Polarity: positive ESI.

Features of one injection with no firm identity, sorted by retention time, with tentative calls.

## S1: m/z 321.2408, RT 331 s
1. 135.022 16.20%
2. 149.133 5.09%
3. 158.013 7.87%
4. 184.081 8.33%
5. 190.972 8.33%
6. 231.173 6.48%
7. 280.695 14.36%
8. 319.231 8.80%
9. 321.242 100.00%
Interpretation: Composition C18H34NaO3+; not identified further. This ion alone may not settle the call.

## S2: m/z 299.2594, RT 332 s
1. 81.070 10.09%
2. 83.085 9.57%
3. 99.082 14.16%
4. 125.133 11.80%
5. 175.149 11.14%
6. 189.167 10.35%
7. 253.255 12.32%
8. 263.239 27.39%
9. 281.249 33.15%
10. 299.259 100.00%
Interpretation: Composition C18H35O3+; not identified further.

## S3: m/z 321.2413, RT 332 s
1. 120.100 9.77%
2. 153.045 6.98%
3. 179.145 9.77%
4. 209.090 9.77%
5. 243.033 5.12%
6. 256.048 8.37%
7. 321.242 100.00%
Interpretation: Composition C18H34NaO3+; not identified further. This ion alone may not settle the call.

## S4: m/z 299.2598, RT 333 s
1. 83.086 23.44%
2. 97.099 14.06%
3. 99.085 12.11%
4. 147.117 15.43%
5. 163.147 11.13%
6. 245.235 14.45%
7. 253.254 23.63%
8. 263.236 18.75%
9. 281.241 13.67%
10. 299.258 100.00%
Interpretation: Ion formula probably C18H35O3+.

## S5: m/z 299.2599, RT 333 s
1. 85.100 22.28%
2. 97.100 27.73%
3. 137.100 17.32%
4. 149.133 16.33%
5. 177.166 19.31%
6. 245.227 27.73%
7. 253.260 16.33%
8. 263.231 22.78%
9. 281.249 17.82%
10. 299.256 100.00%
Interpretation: Ion formula probably C18H35O3+. Much of the strong signal is not assigned to this ion.

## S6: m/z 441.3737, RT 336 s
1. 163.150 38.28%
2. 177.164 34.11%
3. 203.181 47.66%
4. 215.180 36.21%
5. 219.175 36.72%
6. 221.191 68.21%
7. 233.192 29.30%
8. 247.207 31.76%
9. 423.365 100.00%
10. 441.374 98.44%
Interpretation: Composition C30H49O2+; not identified further.

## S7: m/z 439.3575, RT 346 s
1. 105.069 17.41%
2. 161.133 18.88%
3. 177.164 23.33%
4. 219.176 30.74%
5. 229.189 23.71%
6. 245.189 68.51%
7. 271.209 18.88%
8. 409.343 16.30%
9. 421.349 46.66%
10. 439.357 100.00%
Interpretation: Composition C30H47O2+; not identified further.

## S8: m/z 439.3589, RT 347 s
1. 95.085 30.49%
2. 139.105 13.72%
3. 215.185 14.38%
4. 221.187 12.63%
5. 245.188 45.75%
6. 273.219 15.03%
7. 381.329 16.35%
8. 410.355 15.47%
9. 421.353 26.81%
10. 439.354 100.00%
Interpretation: Ion formula probably C30H47O2+.

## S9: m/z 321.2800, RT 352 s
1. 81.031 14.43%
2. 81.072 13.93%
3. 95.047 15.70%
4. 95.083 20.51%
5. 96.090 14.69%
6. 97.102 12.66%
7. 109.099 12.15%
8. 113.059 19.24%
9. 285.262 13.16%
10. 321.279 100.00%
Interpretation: Ion formula probably C21H37O2+.

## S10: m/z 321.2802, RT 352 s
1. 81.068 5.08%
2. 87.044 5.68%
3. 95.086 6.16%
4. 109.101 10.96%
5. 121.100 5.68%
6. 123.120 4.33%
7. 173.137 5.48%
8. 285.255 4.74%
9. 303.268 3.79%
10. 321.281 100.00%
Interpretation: Composition C21H37O2+; not identified further.

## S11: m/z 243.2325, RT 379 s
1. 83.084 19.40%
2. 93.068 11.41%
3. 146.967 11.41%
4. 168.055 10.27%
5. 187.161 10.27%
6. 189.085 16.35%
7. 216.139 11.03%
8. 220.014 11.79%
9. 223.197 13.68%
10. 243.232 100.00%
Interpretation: Ion C15H31O2+, likely [M+H]+ of C15H30O2; structure open.

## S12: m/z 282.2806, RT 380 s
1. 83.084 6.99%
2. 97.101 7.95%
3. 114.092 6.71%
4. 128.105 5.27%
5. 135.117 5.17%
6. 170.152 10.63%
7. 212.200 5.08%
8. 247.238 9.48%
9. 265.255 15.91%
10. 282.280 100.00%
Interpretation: Composition C18H36NO+; not identified further. This scan alone may not settle the call.

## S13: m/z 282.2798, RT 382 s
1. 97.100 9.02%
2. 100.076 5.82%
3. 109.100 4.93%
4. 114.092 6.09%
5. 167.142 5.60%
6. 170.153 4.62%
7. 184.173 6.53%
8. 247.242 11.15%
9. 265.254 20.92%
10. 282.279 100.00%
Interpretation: Composition C18H36NO+; not identified further. This scan alone may not settle the call.

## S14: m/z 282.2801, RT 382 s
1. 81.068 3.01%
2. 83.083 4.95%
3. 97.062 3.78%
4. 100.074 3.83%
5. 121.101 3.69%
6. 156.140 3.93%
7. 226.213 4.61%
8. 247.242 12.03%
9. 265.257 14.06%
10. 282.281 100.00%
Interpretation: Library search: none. Formula: undetermined. Neutral losses: H2O + NH3 to 247.242.

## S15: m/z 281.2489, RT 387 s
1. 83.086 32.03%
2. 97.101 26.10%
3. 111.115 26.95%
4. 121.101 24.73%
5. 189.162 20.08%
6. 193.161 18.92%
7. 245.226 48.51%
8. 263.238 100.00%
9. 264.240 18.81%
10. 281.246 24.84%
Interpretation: Ion C18H33O2+, likely [M+H]+ of C18H32O2; structure open. Class: Fatty Acyls.
Peak assignments: 83.086 C6H11+ | 97.101 C7H13+ | 121.101 C9H13+ | 245.226 C18H29+ (2 H2O lost) | 263.238 C18H31O+ (H2O lost) | 281.246 C18H33O2+ precursor

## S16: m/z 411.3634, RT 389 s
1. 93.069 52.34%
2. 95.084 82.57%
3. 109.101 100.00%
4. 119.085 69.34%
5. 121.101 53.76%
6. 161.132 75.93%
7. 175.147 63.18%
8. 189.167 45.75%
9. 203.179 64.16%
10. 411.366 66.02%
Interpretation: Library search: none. Ranked ion formulas (unconfirmed): C29H47O+ (score 0.91, explains 61%). Under C29H47O+: assigned ions: 203.179 C15H23+, 175.147 C13H19+, 161.132 C12H17+, 121.101 C9H13+, 119.085 C9H11+, 109.101 C8H13+, 95.084 C7H11+, 93.069 C7H9+.

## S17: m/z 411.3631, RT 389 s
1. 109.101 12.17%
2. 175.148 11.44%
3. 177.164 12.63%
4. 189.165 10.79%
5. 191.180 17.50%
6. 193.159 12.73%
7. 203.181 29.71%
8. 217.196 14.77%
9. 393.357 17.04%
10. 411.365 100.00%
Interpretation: Ion C29H47O+, likely [M+H]+ of C29H46O; structure open. Class: Prenol lipids.
Ranked candidates for C29H46O [M+H]+: CC1(C)CCC2CCC3(C)C(=CCC4C5(C)CCC(=O)C(C)(C)C5CCC43C)C2C1 (0.29) | CC1CCC2(C)CCC3(C)C(=CCC4C5(C)CCC(=O)C(C)C5CCC43C)C2C1C (0.03) | other (0.68)
Peak assignments: 109.101 C8H13+ | 175.148 C13H19+ | 177.164 C13H21+ | 191.180 C14H23+ | 193.159 C13H21O+ | 203.181 C15H23+ | 217.196 C16H25+ | 411.365 C29H47O+ precursor

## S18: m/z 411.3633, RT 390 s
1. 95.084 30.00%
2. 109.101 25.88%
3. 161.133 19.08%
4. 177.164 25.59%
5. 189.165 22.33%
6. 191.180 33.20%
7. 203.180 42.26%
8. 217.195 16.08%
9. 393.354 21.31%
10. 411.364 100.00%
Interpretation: Ion C29H47O+, likely [M+H]+ of C29H46O; structure open. Class: Prenol lipids.
Ranked candidates for C29H46O [M+H]+: CC1(C)CCC2CCC3(C)C(=CCC4C5(C)CCC(=O)C(C)(C)C5CCC43C)C2C1 (0.29) | CC1CCC2(C)CCC3(C)C(=CCC4C5(C)CCC(=O)C(C)C5CCC43C)C2C1C (0.03) | other (0.68)
Peak assignments: 109.101 C8H13+ | 161.133 C12H17+ | 177.164 C13H21+ | 189.165 C14H21+ | 191.180 C14H23+ | 203.180 C15H23+ | 217.195 C16H25+ | 411.364 C29H47O+ precursor

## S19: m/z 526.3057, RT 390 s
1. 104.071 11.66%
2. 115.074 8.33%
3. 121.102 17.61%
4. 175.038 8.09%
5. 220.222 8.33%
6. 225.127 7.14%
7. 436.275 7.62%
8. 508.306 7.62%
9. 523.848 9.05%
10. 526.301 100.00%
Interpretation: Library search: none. Formula: undetermined. By mass alone: 121.102 C9H13+, 104.071 C4H10NO2+.

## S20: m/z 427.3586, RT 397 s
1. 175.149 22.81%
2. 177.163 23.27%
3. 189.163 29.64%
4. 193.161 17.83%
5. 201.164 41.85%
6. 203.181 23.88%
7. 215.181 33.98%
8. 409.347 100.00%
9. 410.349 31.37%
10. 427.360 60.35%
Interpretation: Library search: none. Formula: undetermined. Neutral losses: H2O to 409.347.

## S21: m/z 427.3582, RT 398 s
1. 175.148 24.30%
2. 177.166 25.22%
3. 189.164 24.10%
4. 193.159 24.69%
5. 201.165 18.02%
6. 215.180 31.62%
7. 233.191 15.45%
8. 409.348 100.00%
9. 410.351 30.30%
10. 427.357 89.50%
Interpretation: Ion C29H47O2+, likely [M+H]+ of C29H46O2; structure open.
Peak assignments: 175.148 C13H19+ | 189.164 C14H21+ | 193.159 C13H21O+ | 201.165 C15H21+ | 215.180 C16H23+ | 233.191 C16H25O+ | 409.348 C29H45O+ (H2O lost) | 427.357 C29H47O2+ precursor

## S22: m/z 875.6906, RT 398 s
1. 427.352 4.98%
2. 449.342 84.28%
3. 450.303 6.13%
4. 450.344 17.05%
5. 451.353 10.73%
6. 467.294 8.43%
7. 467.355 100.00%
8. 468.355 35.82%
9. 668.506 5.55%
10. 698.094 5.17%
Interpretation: Ion formula probably C58H92NaO4+. This ion alone may not settle the call.
Peak assignments: 427.352 C27H48NaO2+ | 451.353 C29H48NaO2+

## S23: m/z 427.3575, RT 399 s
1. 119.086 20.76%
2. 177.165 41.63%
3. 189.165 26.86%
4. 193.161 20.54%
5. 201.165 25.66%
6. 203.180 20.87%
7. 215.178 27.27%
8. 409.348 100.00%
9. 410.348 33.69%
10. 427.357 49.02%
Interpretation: Composition C29H47O2+; not identified further. This scan alone may not settle the call.

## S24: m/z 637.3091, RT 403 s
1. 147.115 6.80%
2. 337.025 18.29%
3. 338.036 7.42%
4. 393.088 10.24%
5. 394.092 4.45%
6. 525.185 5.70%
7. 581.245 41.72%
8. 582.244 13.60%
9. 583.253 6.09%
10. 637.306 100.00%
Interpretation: Ion C33H51O8P2+, likely [M+H]+ of C33H50O8P2; structure open. This scan alone may not settle the call.
Ranked candidates for C33H50O8P2 [M+H]+: CC(C)(C)c1ccc(OP2(=O)OCC3(CO2)COP(=O)(Oc2ccc(C(C)(C)C)cc2C(C)(C)C)OC3)c(C(C)(C)C)c1 (0.30) | other (0.70)
Peak assignments: 393.088 C15H23O8P2+ | 581.245 C29H43O8P2+ (C4H8 lost) | 637.306 C33H51O8P2+ precursor

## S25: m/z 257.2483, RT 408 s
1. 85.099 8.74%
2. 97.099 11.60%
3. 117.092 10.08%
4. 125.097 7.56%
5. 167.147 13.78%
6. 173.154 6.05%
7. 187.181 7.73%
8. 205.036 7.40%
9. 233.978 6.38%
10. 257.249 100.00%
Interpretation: Ion formula probably C16H33O2+.

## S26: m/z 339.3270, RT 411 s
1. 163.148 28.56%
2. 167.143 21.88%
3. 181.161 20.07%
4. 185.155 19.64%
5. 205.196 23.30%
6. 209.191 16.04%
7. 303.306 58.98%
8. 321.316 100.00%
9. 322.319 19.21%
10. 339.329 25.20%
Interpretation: Ion C22H43O2+, likely [M+H]+ of C22H42O2; structure open. Class: Fatty Acyls.
Peak assignments: 163.148 C12H19+ | 167.143 C11H19O+ | 185.155 C11H21O2+ | 303.306 C22H39+ (2 H2O lost) | 321.316 C22H41O+ (H2O lost) | 339.329 C22H43O2+ precursor

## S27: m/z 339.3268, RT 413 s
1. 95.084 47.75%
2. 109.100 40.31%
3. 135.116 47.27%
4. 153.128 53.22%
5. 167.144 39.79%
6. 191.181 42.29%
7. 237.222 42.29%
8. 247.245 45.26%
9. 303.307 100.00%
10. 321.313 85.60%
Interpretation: Composition C22H43O2+; not identified further. This scan alone may not settle the call.

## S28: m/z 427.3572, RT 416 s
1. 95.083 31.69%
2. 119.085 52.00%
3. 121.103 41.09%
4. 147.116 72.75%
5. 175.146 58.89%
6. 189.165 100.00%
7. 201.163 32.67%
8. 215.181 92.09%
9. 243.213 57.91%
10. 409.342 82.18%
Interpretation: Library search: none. Formula: undetermined. By mass alone: 147.116 C11H15+, 119.085 C9H11+.

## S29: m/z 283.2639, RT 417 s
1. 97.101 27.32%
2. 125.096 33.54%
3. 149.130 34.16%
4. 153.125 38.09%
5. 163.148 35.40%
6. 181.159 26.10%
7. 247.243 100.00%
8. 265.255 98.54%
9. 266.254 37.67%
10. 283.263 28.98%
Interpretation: Composition C18H35O2+; not identified further. This scan alone may not settle the call.

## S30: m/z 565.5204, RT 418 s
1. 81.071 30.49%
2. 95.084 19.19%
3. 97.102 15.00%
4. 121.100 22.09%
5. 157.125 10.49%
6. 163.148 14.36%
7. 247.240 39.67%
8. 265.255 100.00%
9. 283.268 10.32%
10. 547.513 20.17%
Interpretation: Composition C36H69O4+; not identified further. This scan alone may not settle the call.
